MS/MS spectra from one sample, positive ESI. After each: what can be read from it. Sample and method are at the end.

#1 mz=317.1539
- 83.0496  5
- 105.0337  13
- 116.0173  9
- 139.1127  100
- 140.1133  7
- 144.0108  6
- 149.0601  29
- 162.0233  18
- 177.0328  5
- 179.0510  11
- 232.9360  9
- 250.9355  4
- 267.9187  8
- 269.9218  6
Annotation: Ion C14H25N2O4S+, likely [M+H]+ of C14H24N2O4S; structure open. Class: Carboxylic acids and derivatives. Eluted at 3.0 min.
Peak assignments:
- 83.0496: C5H7O+
- 105.0337: C7H5O+
- 116.0173: C4H6NOS+
- 139.1127: C9H15O+
- 144.0108: C5H6NO2S+
- 149.0601: C9H9O2+
- 162.0233: C5H8NO3S+
- 177.0328: C5H9N2O3S+

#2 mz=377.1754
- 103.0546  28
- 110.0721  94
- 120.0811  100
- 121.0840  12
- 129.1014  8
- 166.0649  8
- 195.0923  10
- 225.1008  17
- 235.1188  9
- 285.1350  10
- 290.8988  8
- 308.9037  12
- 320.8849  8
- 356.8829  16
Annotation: Low-mass fragments fit 120.0811 C8H10N+, 103.0546 C8H7+. Formula: undetermined. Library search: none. Eluted at 3.1 min.

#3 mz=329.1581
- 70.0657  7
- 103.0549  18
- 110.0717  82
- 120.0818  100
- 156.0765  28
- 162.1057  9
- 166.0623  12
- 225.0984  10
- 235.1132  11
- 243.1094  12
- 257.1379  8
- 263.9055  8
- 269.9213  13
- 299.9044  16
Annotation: Low-mass fragments fit 120.0818 C8H10N+, 103.0549 C8H7+, 70.0657 C4H8N+. Formula: undetermined. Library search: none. Eluted at 3.1 min.

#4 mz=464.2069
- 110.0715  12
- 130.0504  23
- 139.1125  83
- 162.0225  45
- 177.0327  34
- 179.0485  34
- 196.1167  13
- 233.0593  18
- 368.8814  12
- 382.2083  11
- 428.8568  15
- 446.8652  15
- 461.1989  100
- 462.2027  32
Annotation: Composition C19H34N3O8S+; not identified further. Class: Carboxylic acids and derivatives. Eluted at 3.1 min.
Peak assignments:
- 110.0715: C5H8N3+
- 130.0504: C5H8NO3+
- 139.1125: C9H15O+
- 162.0225: C5H8NO3S+
- 179.0485: C5H11N2O3S+
- 196.1167: C11H18NS+

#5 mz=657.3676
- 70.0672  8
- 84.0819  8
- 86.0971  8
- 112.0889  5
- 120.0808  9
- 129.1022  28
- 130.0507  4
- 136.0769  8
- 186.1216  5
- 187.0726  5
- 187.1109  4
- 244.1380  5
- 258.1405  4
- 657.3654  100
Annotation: Low-mass fragments fit 136.0769 C8H10NO+, 130.0507 C5H8NO3+, 120.0808 C8H10N+, 86.0971 C5H12N+, 84.0819 C5H10N+. Formula: undetermined. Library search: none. Eluted at 3.5 min.

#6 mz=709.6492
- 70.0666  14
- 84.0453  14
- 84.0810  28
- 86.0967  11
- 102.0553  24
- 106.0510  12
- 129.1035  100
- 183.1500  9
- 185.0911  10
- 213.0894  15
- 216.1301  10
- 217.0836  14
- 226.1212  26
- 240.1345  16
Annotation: Low-mass fragments fit 129.1035 C6H13N2O+, 106.0510 C3H8NO3+, 102.0553 C4H8NO2+, 86.0967 C5H12N+, 84.0810 C5H10N+, 84.0453 C4H6NO+. Formula: undetermined. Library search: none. Eluted at 3.5 min.

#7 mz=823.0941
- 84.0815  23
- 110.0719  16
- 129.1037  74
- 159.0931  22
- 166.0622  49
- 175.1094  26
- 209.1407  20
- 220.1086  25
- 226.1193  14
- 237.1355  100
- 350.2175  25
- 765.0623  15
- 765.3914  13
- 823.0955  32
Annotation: Low-mass fragments fit 129.1037 C6H13N2O+, 84.0815 C5H10N+. Formula: undetermined. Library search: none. Eluted at 3.6 min.

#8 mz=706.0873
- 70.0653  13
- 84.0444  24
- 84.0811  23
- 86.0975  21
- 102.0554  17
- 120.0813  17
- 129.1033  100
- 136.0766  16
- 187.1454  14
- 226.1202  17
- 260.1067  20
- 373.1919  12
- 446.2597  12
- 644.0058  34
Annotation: Low-mass fragments fit 129.1033 C6H13N2O+, 120.0813 C8H10N+, 102.0554 C4H8NO2+, 86.0975 C5H12N+, 84.0811 C5H10N+, 84.0444 C4H6NO+, 70.0653 C4H8N+. Formula: undetermined. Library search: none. Eluted at 4.1 min.

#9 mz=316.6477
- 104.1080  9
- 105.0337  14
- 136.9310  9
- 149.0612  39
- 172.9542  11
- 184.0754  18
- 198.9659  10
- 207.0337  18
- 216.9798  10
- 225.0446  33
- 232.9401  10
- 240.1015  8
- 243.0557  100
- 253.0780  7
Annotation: Low-mass fragments fit 104.1080 C5H14NO+. Formula: undetermined. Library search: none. Eluted at 4.4 min.

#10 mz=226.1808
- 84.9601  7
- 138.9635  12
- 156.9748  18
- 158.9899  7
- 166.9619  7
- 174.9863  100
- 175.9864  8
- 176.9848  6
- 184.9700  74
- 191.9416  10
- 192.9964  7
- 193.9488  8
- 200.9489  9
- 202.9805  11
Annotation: Likely inorganic or metal-containing ion. Eluted at 4.5 min.

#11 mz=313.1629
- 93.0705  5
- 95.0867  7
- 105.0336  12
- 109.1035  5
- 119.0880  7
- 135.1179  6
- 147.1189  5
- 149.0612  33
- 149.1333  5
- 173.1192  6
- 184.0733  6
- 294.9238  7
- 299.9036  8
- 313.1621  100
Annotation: Best ion formula, uncertain: C14H26NaO6+. Eluted at 4.6 min.
Peak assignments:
- 93.0705: C7H9+
- 95.0867: C7H11+
- 105.0336: C7H5O+
- 135.1179: C10H15+
- 149.0612: C9H9O2+
- 149.1333: C11H17+
- 313.1621: C14H26NaO6+ (precursor)

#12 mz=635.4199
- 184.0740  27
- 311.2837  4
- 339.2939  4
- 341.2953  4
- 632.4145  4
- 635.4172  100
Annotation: Best ion formula, uncertain: C35H60N2O6P+. Eluted at 7.4 min.
Peak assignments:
- 184.0740: C5H15NO4P+
- 341.2953: C23H37N2+
- 635.4172: C35H60N2O6P+ (precursor)

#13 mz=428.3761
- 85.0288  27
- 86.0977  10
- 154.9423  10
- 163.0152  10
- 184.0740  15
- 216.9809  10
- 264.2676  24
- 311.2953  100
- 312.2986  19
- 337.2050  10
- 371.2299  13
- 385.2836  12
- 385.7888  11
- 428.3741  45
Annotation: Best ion formula, uncertain: C25H50NO4+. Eluted at 7.6 min.
Peak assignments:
- 85.0288: C4H5O2+
- 86.0977: C5H12N+
- 264.2676: C18H34N+
- 311.2953: C20H39O2+
- 428.3741: C25H50NO4+ (precursor)

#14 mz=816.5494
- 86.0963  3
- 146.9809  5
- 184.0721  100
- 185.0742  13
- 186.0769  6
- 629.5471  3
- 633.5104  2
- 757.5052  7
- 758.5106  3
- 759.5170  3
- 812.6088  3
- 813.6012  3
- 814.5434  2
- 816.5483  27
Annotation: Best ion formula, uncertain: C47H79NO8P+. This scan alone may not settle the call. Eluted at 9.0 min.

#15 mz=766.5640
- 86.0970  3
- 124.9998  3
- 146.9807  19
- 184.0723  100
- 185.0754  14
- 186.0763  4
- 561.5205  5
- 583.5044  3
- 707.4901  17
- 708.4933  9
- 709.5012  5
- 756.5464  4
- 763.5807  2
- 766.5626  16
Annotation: Best ion formula, uncertain: C40H81NO10P+. Eluted at 9.0 min.

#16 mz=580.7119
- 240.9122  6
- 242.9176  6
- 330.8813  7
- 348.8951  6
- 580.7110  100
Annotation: Likely inorganic or metal-containing ion. This scan alone may not settle the call. Eluted at 9.7 min.

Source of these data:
Organism: Mus musculus
Mass spectrometer: impact
Preparation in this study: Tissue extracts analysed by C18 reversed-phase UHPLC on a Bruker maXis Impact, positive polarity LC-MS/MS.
Treatment: Trichomonas colonization
Material: vagina
Method: C18 RP-UHPLC positive maXis Impact
